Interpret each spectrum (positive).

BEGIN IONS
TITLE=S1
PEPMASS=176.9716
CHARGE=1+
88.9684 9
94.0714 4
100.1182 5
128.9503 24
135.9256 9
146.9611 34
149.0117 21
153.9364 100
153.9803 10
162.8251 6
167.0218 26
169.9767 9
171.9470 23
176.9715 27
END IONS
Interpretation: Likely inorganic or metal-containing ion. tR 14.3 min.

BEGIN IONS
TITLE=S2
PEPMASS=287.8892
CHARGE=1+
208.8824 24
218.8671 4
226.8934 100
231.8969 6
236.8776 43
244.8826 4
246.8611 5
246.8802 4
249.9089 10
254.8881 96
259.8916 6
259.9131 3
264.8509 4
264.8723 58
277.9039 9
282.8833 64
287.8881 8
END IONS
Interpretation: Likely inorganic or metal-containing ion. tR 14.6 min.

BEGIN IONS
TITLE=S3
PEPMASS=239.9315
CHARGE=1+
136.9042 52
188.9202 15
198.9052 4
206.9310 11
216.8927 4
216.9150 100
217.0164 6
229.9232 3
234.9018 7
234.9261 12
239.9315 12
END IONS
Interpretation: Likely inorganic or metal-containing ion. tR 14.9 min.

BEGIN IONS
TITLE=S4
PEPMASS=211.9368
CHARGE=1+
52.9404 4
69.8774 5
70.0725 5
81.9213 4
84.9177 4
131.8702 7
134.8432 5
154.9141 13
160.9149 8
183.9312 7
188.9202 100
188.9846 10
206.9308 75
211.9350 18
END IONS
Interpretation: Likely inorganic or metal-containing ion. tR 14.9 min.

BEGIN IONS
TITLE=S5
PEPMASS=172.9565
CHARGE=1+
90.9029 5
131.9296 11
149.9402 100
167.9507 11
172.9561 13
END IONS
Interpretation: Likely inorganic or metal-containing ion. tR 15.0 min.

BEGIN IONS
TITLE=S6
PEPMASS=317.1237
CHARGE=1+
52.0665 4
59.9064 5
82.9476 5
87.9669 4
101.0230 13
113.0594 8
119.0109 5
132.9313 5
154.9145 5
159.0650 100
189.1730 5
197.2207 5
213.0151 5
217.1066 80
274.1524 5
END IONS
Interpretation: Best ion formula, uncertain: C14H21O8+. tR 15.0 min.
Peaks:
101.0230 = C4H5O3+
113.0594 = C6H9O2+
159.0650 = C7H11O4+
217.1066 = C10H17O5+

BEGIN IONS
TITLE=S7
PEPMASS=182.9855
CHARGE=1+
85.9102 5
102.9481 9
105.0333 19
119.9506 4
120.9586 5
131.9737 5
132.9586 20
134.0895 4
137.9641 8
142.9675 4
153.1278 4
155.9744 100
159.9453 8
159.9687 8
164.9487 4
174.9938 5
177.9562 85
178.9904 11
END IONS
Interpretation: Likely inorganic or metal-containing ion. tR 15.8 min.

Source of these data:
Acquired on: LTQ Orbitrap Elite
Run type: blank
Data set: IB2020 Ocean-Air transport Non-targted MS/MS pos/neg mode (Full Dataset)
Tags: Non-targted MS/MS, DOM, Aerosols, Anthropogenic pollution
